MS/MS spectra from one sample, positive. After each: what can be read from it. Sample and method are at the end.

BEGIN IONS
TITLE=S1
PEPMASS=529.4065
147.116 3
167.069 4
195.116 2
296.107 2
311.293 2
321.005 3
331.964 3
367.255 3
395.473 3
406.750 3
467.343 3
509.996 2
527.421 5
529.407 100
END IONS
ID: Composition C28H58NaO7+; not identified further. Another ion of the same compound would help confirm this. Retention time: 7.9 min.

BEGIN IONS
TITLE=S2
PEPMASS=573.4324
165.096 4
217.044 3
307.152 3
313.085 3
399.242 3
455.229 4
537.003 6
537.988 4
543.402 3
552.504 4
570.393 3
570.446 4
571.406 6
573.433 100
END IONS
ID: Best ion formula, uncertain: C30H62NaO8+. Another ion of the same compound would help confirm this. Retention time: 8.0 min.

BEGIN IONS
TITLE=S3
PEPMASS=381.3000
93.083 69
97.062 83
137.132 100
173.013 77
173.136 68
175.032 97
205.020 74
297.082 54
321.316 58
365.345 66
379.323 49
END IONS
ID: Best ion formula, uncertain: C21H42NaO4+. Another ion of the same compound would help confirm this. Retention time: 8.0 min.

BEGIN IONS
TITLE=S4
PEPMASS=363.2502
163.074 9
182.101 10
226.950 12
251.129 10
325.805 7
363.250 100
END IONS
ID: Best ion formula, uncertain: C22H35O4+. A better scan would help confirm this. Retention time: 8.0 min.

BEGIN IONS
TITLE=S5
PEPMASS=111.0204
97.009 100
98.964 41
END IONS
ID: Best ion formula, uncertain: C2H8O3P+. A better scan would help confirm this. Retention time: 8.0 min.

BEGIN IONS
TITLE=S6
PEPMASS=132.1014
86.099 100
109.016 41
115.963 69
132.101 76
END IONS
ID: Composition C6H14NO2+; not identified further. Retention time: 8.1 min.

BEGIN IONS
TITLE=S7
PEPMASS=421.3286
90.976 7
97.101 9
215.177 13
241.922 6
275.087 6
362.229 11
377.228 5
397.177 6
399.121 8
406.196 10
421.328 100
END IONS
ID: Best ion formula, uncertain: C24H46NaO4+. Another ion of the same compound would help confirm this. Retention time: 8.2 min.

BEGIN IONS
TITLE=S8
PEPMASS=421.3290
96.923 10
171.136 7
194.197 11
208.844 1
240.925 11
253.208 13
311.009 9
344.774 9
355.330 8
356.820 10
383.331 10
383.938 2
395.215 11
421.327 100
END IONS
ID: Best ion formula, uncertain: C24H46NaO4+. Another ion of the same compound would help confirm this. Retention time: 8.3 min.

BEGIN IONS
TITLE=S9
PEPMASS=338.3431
81.072 3 C6H9+
95.087 3 C7H11+
107.086 6 C8H11+
111.080 5 C7H11O+
128.110 5
149.135 3
163.145 7
254.289 3
268.264 4 C17H34NO+ (loss of C5H10)
303.307 5 C22H39+ (loss of H2O + NH3)
304.300 3 C21H38N+ (loss of CH6O)
321.319 11 C22H41O+ (loss of NH3)
322.318 7
338.341 100 C22H44NO+ (precursor)
END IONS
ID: A weak lead: FA 22:1 amide, C22H43NO, [M+H]+. Estimated probability 0.58. Retention time: 8.4 min.

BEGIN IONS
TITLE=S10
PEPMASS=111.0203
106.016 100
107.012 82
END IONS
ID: Best ion formula, uncertain: C2H8O3P+. A better scan would help confirm this. Retention time: 8.4 min.

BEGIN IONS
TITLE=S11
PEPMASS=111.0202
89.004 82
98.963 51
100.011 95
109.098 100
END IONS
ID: Best ion formula, uncertain: C2H8O3P+. Retention time: 8.5 min.

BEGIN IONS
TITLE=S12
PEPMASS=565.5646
281.305 17
282.277 75 C18H36NO+
284.274 4
299.309 11 C18H39N2O+
302.819 4
309.330 13 C20H41N2+
310.311 23 C20H40NO+
311.309 13 C19H39N2O+
327.343 8
358.212 6
390.852 7
552.836 9
563.498 4
565.567 100 C36H73N2O2+ (precursor)
END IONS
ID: Likely N-[2-(hexadecanoylamino)ethyl]octadecanamide, CCCCCCCCCCCCCCCCCC(=O)NCCNC(=O)CCCCCCCCCCCCCCC or a close isomer (C36H72N2O2, [M+H]+). Likely class: Fatty Acyls. Estimated probability 0.74. Retention time: 8.5 min.
Ranked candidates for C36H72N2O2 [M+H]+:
74% N-[2-(hexadecanoylamino)ethyl]octadecanamide, CCCCCCCCCCCCCCCCCC(=O)NCCNC(=O)CCCCCCCCCCCCCCC
26% something else

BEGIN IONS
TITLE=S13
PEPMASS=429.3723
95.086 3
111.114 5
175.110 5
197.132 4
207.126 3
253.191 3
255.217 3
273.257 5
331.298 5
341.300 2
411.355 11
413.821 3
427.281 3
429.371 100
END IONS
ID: Best ion formula, uncertain: C29H49O2+. A better scan would help confirm this. Retention time: 8.6 min.

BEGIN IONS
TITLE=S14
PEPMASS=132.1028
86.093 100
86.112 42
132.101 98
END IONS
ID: Composition C6H14NO2+; not identified further. A better scan would help confirm this. Some main peaks are unassigned, so the spectrum may be mixed. Retention time: 8.7 min.

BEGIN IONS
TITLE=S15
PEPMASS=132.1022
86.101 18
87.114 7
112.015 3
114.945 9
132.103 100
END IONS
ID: Composition C6H14NO2+; not identified further. Retention time: 8.8 min.

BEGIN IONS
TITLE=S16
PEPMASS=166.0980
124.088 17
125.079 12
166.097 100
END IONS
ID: Ion C8H12N3O+, likely [M+H]+ of C8H11N3O; structure open. Retention time: 8.8 min.

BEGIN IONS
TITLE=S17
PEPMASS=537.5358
281.295 17 C18H37N2+
282.279 78 C18H36NO+
283.284 13
284.291 3
299.304 23 C18H39N2O+
300.310 6
537.535 100 C34H69N2O2+ (precursor)
END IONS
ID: Tentatively N-[2-(hexadecanoylamino)ethyl]hexadecanamide, CCCCCCCCCCCCCCCC(=O)NCCNC(=O)CCCCCCCCCCCCCCC or a related isomer (C34H68N2O2, [M+H]+). Likely class: Fatty Acyls. Estimated probability 0.68. Retention time: 8.9 min.
Ranked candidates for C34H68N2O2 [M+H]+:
68% N-[2-(hexadecanoylamino)ethyl]hexadecanamide, CCCCCCCCCCCCCCCC(=O)NCCNC(=O)CCCCCCCCCCCCCCC
32% something else

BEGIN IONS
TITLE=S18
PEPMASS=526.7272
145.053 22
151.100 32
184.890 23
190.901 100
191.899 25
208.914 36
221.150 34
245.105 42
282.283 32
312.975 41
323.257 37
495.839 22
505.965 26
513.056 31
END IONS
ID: Likely inorganic or metal-containing ion. A better scan would help confirm this. Estimated probability 0.78. Retention time: 9.0 min.

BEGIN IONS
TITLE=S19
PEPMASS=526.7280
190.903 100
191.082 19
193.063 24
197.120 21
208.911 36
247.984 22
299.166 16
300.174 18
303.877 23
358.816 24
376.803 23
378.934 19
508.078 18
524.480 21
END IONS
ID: Likely inorganic or metal-containing ion. A better scan would help confirm this. Estimated probability 0.70. Retention time: 9.1 min.

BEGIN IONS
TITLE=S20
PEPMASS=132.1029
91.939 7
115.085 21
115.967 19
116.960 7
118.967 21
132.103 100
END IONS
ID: Best ion formula, uncertain: C6H14NO2+. Retention time: 9.4 min.

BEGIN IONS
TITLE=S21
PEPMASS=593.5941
90.982 14
157.126 14
199.099 11
260.893 12
281.303 13
296.859 7
309.327 26 C20H41N2+
310.310 100 C20H40NO+
312.318 23
327.251 10
327.340 44 C20H43N2O+
409.318 8
425.174 6
593.596 94 C38H77N2O2+ (precursor)
END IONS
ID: Best ion formula, uncertain: C38H77N2O2+. Estimated probability 0.66. Retention time: 9.4 min.
Ranked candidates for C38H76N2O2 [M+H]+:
44% CCCCCCCCCCCCCCCCCC(=O)NCCNC(=O)CCCCCCCCCCCCCCCCC
9% CC(C)CCCCCCCCCCCCCCC(=O)NCCNC(=O)CCCCCCCCCCCCCCC(C)C
47% something else

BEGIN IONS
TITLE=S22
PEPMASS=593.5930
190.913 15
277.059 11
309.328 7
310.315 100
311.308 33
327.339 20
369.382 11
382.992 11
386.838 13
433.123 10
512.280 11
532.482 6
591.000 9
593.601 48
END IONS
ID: Best ion formula, uncertain: C38H77N2O2+. A better scan would help confirm this. Some main peaks are unassigned, so the spectrum may be mixed. Retention time: 9.5 min.

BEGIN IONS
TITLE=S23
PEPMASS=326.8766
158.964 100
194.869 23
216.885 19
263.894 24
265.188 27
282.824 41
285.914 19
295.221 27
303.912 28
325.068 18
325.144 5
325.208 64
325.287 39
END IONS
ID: Likely inorganic or metal-containing ion. A better scan would help confirm this. Estimated probability 0.74. Retention time: 9.6 min.

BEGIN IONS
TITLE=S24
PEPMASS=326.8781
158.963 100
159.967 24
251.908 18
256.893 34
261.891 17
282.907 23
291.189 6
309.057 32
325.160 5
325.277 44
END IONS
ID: Likely inorganic or metal-containing ion. A better scan would help confirm this. Estimated probability 0.77. Retention time: 9.6 min.

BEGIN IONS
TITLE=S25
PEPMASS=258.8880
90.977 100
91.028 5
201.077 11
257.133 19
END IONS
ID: Likely inorganic or metal-containing ion. A better scan would help confirm this. Estimated probability 0.68. Retention time: 9.7 min.

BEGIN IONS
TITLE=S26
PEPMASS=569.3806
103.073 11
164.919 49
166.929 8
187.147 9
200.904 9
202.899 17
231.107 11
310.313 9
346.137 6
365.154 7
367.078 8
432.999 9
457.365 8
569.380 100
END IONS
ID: Best ion formula, uncertain: C33H54NaO6+. Another ion of the same compound would help confirm this. Retention time: 9.7 min.

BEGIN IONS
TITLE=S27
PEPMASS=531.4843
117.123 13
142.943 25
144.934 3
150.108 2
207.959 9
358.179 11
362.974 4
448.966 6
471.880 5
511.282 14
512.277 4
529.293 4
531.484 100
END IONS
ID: Composition C32H64N2NaO2+; not identified further. Another ion of the same compound would help confirm this. Retention time: 9.7 min.

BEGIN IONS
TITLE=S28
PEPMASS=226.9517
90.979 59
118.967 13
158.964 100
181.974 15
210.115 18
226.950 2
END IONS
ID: Likely salt cluster ion: C3HO4F3Na3+. A better scan would help confirm this. Estimated probability 0.95. Retention time: 9.9 min.

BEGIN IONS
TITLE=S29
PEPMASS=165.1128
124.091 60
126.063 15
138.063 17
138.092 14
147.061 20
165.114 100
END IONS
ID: Composition C8H13N4+; not identified further. A better scan would help confirm this. Retention time: 9.9 min.

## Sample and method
Source: Homo sapiens
Acquired on: maXis
Clinical group: healthy
Material: facial skin swab
Method: C18 reverse phase, ESI positive, maXis
Extract: ethanol-water 1:1
Title: Shiseido skin samples
